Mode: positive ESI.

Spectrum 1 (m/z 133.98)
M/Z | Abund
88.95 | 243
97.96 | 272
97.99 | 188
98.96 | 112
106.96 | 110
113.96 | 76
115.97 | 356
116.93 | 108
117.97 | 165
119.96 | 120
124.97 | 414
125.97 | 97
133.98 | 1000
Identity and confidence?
Reads as inorganic or metal-containing ion. Estimated probability 0.80. RT = 1.0 min

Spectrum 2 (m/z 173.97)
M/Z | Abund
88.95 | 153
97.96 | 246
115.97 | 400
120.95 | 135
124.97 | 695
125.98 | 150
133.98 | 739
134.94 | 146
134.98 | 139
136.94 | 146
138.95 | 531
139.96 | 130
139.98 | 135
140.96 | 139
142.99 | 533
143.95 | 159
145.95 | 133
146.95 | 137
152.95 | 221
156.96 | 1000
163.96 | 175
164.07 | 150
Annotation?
Reads as inorganic or metal-containing ion. Estimated probability 0.80. RT = 1.9 min

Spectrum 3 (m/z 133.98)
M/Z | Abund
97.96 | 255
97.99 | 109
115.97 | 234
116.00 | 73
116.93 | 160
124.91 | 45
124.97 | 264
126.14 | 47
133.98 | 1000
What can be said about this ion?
Reads as inorganic or metal-containing ion. Estimated probability 0.80. RT = 2.7 min

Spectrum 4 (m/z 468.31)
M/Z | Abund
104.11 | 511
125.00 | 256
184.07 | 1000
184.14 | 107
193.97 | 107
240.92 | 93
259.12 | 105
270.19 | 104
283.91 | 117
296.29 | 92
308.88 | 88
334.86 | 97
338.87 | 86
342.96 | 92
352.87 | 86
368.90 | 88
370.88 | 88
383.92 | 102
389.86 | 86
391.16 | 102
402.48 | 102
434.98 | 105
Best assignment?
Best ion formula, uncertain: C22H47NO7P+. Class: Glycerophospholipids. Estimated probability 0.86. RT = 5.7 min

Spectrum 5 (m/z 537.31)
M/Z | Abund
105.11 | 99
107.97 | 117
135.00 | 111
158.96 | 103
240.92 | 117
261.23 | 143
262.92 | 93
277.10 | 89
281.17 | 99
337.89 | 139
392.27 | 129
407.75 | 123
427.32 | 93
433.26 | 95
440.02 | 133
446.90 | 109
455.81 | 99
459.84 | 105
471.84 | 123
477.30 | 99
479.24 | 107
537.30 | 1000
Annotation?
Best ion formula, uncertain: C24H52NaO7P2+. Another ion of the same compound would help confirm this. RT = 6.2 min

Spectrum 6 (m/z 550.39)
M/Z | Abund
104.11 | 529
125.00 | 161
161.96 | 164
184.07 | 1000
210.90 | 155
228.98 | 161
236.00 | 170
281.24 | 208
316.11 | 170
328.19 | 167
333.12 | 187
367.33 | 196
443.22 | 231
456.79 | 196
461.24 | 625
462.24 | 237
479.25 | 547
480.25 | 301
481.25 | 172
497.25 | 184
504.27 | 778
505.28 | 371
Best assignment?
Best ion formula, uncertain: C28H57NO7P+. RT = 6.9 min

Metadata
Species: Acropora yongei
Mass spectrometer: maXis
Preparation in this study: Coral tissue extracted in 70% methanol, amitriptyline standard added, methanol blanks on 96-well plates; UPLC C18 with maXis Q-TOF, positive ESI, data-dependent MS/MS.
This injection: method: C18 UPLC, positive ESI, maXis Q-TOF; material: coral tissue extract; extract: 70% methanol
Study: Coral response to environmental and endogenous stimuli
Tags: coral, bleaching, growth, ontogeny
Repository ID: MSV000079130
